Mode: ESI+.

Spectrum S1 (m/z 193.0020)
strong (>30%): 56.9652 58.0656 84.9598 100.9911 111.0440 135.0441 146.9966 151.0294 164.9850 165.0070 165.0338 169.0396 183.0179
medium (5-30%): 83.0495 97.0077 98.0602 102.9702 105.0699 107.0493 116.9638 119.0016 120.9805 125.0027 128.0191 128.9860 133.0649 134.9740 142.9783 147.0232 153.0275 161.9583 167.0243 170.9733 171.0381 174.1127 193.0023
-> Probably not a sample metabolite as such: calcium adduct ion, CaC4H9O6+. RT 6.9 min.

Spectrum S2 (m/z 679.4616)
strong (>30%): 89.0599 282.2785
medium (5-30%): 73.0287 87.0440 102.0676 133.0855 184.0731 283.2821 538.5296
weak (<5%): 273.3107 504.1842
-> Tentative composition C33H68NaO12+. Another ion of the same compound would help confirm this. Some main peaks are unassigned, so the spectrum may be mixed. RT 2.4 min.

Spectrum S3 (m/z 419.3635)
strong (>30%): 105.0699 [C8H9+] 131.0855 [C10H11+] 384.3263 [C26H42NO+ loss of H2O + NH3]
medium (5-30%): 57.0704 [C4H9+] 117.0697 [C9H9+] 143.0848 [C11H11+] 145.1013 [C11H13+] 149.0232 157.1019 [C12H13+] 355.2999 [C25H39O+ loss of CH8N2O] 385.3288 401.3530 [C26H45N2O+ loss of H2O] 419.3614 [C26H47N2O2+ (precursor)]
weak (<5%): 71.0859 [C5H11+] 95.0856 [C7H11+] 122.0965 [C8H12N+] 123.1168 [C9H15+]
-> Ion C26H47N2O2+, likely [M+H]+ of C26H46N2O2; structure open. RT 2.4 min.

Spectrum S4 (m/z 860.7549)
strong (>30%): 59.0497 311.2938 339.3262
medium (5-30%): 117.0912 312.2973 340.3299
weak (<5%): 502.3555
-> By mass alone: 117.0912 C6H13O2+, 59.0497 C3H7O+. RT 3.2 min.

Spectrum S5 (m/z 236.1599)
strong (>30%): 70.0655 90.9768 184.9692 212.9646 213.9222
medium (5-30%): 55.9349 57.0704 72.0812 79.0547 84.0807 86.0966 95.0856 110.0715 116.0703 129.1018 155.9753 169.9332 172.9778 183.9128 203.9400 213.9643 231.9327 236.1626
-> By mass alone: 116.0703 C5H10NO2+, 86.0966 C5H12N+, 84.0807 C5H10N+, 72.0812 C4H10N+, 70.0655 C4H8N+, 57.0704 C4H9+. RT 2.3 min.

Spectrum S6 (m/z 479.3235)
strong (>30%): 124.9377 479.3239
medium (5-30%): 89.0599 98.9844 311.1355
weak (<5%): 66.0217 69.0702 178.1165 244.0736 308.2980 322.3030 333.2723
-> By mass alone: 89.0599 C4H9O2+, 69.0702 C5H9+. RT 2.4 min.

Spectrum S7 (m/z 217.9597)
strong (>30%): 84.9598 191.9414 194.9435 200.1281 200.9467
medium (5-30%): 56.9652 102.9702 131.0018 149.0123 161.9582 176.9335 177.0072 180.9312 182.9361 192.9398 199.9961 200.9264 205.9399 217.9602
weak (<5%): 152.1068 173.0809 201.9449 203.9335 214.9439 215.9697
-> Reads as inorganic or metal-containing ion. RT 0.9 min.

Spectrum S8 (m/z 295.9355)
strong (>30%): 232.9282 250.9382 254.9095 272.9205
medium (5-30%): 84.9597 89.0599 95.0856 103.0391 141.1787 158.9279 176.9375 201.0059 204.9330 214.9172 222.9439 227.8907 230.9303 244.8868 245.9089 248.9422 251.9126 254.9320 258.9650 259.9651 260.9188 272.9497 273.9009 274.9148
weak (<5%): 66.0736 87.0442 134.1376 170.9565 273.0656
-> Reads as inorganic or metal-containing ion. RT 7.0 min.

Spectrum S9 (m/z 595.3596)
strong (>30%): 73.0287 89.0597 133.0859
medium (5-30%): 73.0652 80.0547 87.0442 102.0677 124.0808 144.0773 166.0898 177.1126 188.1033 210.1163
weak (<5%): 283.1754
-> By mass alone: 133.0859 C6H13O3+, 89.0597 C4H9O2+, 87.0442 C4H7O2+, 73.0652 C4H9O+, 73.0287 C3H5O2+. RT 2.2 min.

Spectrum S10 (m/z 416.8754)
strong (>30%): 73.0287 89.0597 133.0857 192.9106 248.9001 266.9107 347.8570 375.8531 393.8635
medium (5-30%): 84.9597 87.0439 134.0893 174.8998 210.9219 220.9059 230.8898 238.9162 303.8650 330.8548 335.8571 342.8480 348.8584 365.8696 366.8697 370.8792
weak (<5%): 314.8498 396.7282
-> Reads as inorganic or metal-containing ion. RT 6.6 min.

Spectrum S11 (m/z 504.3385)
strong (>30%): 89.0598 [C4H9O2+] 133.0860 [C6H13O3+]
medium (5-30%): 87.0441 [C4H7O2+] 103.0390 [C4H7O3+] 134.0891 177.1125 [C8H17O4+] 459.2804 [C20H43O11+ loss of C2H7N]
weak (<5%): 90.0631
-> [M+NH4]+ of C22H46O11; best candidate, uncertain: CCOCCOCCOCCOCCOCCOCCOCCOCCOCCOCCO. Likely class: Organooxygen compounds. RT 2.0 min.
Possible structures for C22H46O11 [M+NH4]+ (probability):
- 63% CCOCCOCCOCCOCCOCCOCCOCCOCCOCCOCCO
- 3% OCCOCCOCCOCCOCCCCOCCOCCOCCOCCOCCO
- 34% not listed

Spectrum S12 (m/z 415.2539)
strong (>30%): 89.0598 [C4H9O2+] 133.0861 [C6H13O3+]
medium (5-30%): 119.0857 [C9H11+] 177.1122 [C8H17O4+]
-> Likely Nonaethylene glycol, OCCOCCOCCOCCOCCOCCOCCOCCOCCO (C18H38O10, [M+H]+). Likely class: Organooxygen compounds. RT 2.4 min.
Possible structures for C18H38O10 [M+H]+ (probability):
- 89% Nonaethylene glycol, OCCOCCOCCOCCOCCOCCOCCOCCOCCO
- 11% not listed

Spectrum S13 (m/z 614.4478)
strong (>30%): 227.2007 [C14H27O2+]
medium (5-30%): 59.0496 [C3H7O+] 89.0598 [C4H9O2+] 133.0859 [C6H13O3+] 228.2046 479.3230
-> Likely CCCCCCCCCCCC(=O)OCCOCCOCCOCCOCCOCCOCCOCCOCCO or a close isomer (C30H60O11, [M+NH4]+). Likely class: Fatty Acyls. RT 2.6 min.
Possible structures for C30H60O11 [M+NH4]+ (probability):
- 71% CCCCCCCCCCCC(=O)OCCOCCOCCOCCOCCOCCOCCOCCOCCO
- 29% not listed

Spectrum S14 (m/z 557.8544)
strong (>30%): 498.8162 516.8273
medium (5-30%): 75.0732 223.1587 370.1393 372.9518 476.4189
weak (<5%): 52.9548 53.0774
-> Reads as inorganic or metal-containing ion. RT 1.8 min.

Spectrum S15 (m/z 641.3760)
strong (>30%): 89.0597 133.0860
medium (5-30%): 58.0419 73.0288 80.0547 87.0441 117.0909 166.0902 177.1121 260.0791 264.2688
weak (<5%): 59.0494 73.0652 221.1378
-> By mass alone: 133.0860 C6H13O3+, 89.0597 C4H9O2+, 87.0441 C4H7O2+, 73.0288 C3H5O2+. RT 2.5 min.

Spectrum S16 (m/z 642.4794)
strong (>30%): 255.2319 [C16H31O2+]
medium (5-30%): 59.0496 [C3H7O+] 89.0597 [C4H9O2+] 133.0858 [C6H13O3+]
-> Tentatively CCCCCCCCCCCCCC(=O)OCCOCCOCCOCCOCCOCCOCCOCCOCCO or a related isomer (C32H64O11, [M+NH4]+). Likely class: Fatty Acyls. RT 2.7 min.
Possible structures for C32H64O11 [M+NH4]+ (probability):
- 70% CCCCCCCCCCCCCC(=O)OCCOCCOCCOCCOCCOCCOCCOCCOCCO
- 30% not listed

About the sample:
Mass spectrometer: Q Exactive
Study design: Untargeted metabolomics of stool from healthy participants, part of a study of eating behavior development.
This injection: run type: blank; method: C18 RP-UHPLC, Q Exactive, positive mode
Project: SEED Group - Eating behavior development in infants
Tags: Metabolomics
Repository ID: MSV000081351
